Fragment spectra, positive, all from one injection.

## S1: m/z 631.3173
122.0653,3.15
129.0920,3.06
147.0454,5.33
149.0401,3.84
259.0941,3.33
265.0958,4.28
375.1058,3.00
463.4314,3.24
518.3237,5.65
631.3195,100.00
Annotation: Fragments with one fitting formula: 129.0920 C7H13O2+. Formula: undetermined. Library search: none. tR 2.8 min.

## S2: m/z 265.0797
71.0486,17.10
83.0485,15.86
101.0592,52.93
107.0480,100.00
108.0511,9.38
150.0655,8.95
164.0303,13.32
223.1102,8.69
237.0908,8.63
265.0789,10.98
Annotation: Ion formula probably C12H13N2O5+. A better scan would help confirm this. Estimated probability 0.80. tR 2.8 min.
Structure candidates, most likely first: CC1OC(=O)C1NC(=O)c1cccc(NC=O)c1O as [M+H]+ (in silico) 5%; Streptomyceamide B, CC1OC(=O)c2cccc(NC=O)c2OC(=O)C1N as [M+H]+ 5%; N-(3-formamido-2-hydroxybenzoyl)-l-threonine, CC(O)C(NC(=O)c1cccc(NC=O)c1O)C(=O)O as [M+H-H2O]+ 5%; CC1OC(c2cccc(NC=O)c2O)=NC1C(=O)O as [M+H]+ (in silico) 4%; not listed 81%
Peak assignments: 265.0789 C12H13N2O5+ (precursor); 107.0480 C7H7O+; 101.0592 C5H9O2+; 83.0485 C5H7O+; 71.0486 C4H7O+

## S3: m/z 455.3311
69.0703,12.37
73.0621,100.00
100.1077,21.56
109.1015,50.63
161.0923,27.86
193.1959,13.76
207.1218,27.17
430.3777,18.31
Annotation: Ion formula probably C24H48NaO6+. A better scan would help confirm this. tR 2.8 min.

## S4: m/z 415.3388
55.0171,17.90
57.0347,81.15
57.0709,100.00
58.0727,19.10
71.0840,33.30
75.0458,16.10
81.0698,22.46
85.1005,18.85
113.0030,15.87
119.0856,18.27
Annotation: Ion C24H47O5+, likely [M+H]+ of C24H46O5; structure open. Likely class: Glycerolipids. A better scan would help confirm this. Estimated probability 0.91. tR 2.9 min.
Peak assignments: 119.0856 C9H11+; 85.1005 C6H13+; 81.0698 C6H9+; 71.0840 C5H11+; 57.0709 C4H9+; 57.0347 C3H5O+; 55.0171 C3H3O+

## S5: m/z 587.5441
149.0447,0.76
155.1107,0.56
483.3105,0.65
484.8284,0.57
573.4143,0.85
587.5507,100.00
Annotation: Ion formula C36H72N2NaO2+; adduct and structure open. Another ion of the same compound would help confirm this. tR 2.9 min.

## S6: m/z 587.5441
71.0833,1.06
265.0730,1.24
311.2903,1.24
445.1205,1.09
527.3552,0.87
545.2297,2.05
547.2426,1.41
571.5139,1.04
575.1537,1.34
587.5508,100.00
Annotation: Ion formula probably C36H72N2NaO2+. Another ion of the same compound would help confirm this. tR 2.9 min.

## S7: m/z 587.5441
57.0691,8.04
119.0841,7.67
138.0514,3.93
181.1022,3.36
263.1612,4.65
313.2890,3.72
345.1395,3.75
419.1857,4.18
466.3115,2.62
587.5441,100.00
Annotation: Ion formula probably C36H72N2NaO2+. Another ion of the same compound would help confirm this. tR 2.9 min.

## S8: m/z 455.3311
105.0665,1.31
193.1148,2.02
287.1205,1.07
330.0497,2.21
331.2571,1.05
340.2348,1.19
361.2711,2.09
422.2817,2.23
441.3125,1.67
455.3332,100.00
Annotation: Ion formula probably C24H48NaO6+. A better scan would help confirm this. tR 2.9 min.

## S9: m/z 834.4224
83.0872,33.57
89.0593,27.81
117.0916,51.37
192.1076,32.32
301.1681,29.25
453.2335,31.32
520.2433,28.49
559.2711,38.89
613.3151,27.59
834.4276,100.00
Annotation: Fragments with one fitting formula: 89.0593 C4H9O2+. Possible markers: 89.0593 (polyethylene glycol unit). Formula: undetermined. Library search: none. tR 2.9 min.

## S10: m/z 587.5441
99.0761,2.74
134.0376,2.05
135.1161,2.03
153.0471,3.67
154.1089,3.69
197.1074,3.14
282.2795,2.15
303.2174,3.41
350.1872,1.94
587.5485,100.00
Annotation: Ion formula probably C36H72N2NaO2+. Another ion of the same compound would help confirm this. tR 2.9 min.

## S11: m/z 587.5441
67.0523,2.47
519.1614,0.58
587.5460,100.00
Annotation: Ion formula probably C36H72N2NaO2+. Another ion of the same compound would help confirm this. Estimated probability 0.77. tR 3.0 min.

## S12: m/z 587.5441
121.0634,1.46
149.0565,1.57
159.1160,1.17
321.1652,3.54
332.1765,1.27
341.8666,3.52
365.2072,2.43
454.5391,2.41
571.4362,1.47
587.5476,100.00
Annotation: Ion formula C36H72N2NaO2+; adduct and structure open. Another ion of the same compound would help confirm this. tR 3.0 min.

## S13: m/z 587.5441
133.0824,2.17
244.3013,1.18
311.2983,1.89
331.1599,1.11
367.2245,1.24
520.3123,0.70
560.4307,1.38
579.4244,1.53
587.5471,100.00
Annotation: Ion formula probably C36H72N2NaO2+. Another ion of the same compound would help confirm this. tR 3.0 min.

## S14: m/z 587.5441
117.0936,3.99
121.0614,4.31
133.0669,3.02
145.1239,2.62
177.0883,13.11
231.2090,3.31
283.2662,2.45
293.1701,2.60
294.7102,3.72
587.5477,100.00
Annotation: Ion formula probably C36H72N2NaO2+. Another ion of the same compound would help confirm this. tR 3.0 min.

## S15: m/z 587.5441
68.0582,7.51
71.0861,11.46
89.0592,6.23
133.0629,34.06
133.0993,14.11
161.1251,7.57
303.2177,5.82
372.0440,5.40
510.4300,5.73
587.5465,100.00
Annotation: Ion formula probably C36H72N2NaO2+. Another ion of the same compound would help confirm this. Estimated probability 0.65. tR 3.0 min.
Peak assignments: 587.5465 C36H72N2NaO2+ (precursor); 71.0861 C5H11+

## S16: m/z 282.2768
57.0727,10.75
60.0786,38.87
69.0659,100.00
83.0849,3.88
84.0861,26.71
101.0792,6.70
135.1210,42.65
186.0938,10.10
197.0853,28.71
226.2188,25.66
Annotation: Ion formula C18H36NO+; adduct and structure open. A better scan would help confirm this. Much of the strong signal is not assigned to this ion. tR 3.0 min.

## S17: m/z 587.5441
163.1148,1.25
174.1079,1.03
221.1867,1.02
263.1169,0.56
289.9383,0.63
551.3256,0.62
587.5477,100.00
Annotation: Ion formula C36H72N2NaO2+; adduct and structure open. Another ion of the same compound would help confirm this. tR 3.0 min.

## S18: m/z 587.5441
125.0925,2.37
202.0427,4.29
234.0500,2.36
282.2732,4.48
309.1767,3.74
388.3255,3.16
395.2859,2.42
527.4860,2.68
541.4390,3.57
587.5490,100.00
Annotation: Ion formula C36H72N2NaO2+; adduct and structure open. Another ion of the same compound would help confirm this. tR 3.0 min.

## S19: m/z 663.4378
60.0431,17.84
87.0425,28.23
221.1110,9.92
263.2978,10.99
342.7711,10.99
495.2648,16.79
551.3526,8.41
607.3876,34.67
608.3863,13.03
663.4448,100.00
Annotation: Fragments with one fitting formula: 87.0425 C4H7O2+, 60.0431 C2H6NO+. Formula: undetermined. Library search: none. tR 3.1 min.

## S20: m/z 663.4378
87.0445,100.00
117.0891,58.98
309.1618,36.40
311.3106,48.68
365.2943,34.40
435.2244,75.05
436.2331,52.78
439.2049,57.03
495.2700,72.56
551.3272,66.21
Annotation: Fragments with one fitting formula: 87.0445 C4H7O2+. Formula: undetermined. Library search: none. tR 3.1 min.

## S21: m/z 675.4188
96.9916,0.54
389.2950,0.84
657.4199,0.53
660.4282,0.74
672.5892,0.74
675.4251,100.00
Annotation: Ion formula probably C40H60NaO7+. A better scan would help confirm this. tR 3.2 min.

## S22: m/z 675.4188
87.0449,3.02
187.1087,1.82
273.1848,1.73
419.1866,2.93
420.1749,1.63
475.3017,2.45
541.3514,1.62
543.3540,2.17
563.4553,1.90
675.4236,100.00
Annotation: Ion C40H60NaO7+, likely [M+Na]+ of C40H60O7; structure open. A better scan would help confirm this. Estimated probability 0.71. tR 3.2 min.
Peak assignments: 675.4236 C40H60NaO7+ (precursor); 273.1848 C18H25O2+; 187.1087 C11H16NaO+; 87.0449 C4H7O2+

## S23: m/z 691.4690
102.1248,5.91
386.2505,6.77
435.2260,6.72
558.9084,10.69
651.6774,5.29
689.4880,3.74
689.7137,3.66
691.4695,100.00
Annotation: Ion formula probably C40H65O9+. The selected precursor is its M+2 isotope peak. tR 3.2 min.

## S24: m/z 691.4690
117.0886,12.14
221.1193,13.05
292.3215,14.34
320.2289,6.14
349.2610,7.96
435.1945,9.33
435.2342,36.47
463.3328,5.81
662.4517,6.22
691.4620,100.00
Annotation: Ion formula probably C40H65O9+. The selected precursor is its M+2 isotope peak. tR 3.2 min.

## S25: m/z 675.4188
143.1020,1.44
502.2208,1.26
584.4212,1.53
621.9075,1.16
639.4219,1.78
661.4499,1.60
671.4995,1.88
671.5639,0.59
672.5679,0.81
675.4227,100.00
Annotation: Ion formula probably C40H60NaO7+. A better scan would help confirm this. tR 3.2 min.

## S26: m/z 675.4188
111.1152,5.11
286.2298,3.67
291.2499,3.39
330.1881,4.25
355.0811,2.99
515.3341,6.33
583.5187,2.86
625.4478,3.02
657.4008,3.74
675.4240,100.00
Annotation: Ion formula probably C40H60NaO7+. A better scan would help confirm this. Estimated probability 0.76. tR 3.2 min.
Peak assignments: 675.4240 C40H60NaO7+ (precursor); 291.2499 C16H35O4+; 111.1152 C8H15+

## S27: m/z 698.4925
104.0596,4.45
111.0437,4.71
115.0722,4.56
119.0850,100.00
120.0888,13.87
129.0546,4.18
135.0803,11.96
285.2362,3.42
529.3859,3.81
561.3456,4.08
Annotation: Ion formula probably C42H68NO7+. A better scan would help confirm this. Estimated probability 0.71. tR 3.3 min.
Structure candidates for C42H64O7 [M+NH4]+, most likely first: CCCCCCCCCCCCCCCCCC(=O)OCC(O)C1OC(c2ccc(C)c(C)c2)OC2COC(c3ccc(C)c(C)c3)OC21 21%; not listed 79%
Peak assignments: 135.0803 C9H11O+; 129.0546 C6H9O3+; 119.0850 C9H11+; 111.0437 C6H7O2+

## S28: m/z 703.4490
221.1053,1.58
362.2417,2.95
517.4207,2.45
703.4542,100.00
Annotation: Ion C42H64NaO7+, likely [M+Na]+ of C42H64O7; structure open. A better scan would help confirm this. Estimated probability 0.78. tR 3.4 min.
Structure candidates for C42H64O7 [M+Na]+, most likely first: CCCCCCCCCCCCCCCCCC(=O)OCC(O)C1OC(c2ccc(C)c(C)c2)OC2COC(c3ccc(C)c(C)c3)OC21 35%; not listed 65%

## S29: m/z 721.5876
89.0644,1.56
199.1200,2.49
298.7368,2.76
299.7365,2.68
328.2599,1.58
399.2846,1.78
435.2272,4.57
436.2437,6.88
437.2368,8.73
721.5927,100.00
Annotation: Ion formula probably C51H77O2+. A better scan would help confirm this. tR 3.4 min.

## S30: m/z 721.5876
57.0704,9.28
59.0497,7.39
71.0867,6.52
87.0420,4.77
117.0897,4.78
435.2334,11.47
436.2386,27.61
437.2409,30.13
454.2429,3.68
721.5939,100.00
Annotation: Ion formula probably C51H77O2+. A better scan would help confirm this. tR 3.4 min.

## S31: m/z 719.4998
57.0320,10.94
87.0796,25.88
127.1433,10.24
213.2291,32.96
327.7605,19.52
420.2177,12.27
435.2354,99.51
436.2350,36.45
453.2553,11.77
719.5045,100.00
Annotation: Fragments with one fitting formula: 57.0320 C3H5O+. Formula: undetermined. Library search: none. tR 3.4 min.

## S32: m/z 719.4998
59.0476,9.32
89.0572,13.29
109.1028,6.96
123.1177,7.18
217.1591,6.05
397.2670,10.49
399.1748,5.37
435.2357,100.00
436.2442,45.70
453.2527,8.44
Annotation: Fragments with one fitting formula: 123.1177 C9H15+, 59.0476 C3H7O+. Formula: undetermined. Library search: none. tR 3.4 min.

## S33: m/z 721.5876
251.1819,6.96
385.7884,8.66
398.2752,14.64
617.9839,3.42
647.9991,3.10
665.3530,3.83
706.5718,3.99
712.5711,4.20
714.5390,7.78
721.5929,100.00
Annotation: Ion formula probably C51H77O2+. A better scan would help confirm this. tR 3.4 min.

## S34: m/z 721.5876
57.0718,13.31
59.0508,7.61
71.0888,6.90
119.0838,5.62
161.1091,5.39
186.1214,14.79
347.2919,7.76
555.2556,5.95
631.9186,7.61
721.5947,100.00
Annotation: Ion formula probably C51H77O2+. A better scan would help confirm this. tR 3.4 min.

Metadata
Sample origin: Antarctic bacteria
Mass spectrometer: Agilent QTOF
Treatment: sodium nitroprusside (SNP)
Dataset: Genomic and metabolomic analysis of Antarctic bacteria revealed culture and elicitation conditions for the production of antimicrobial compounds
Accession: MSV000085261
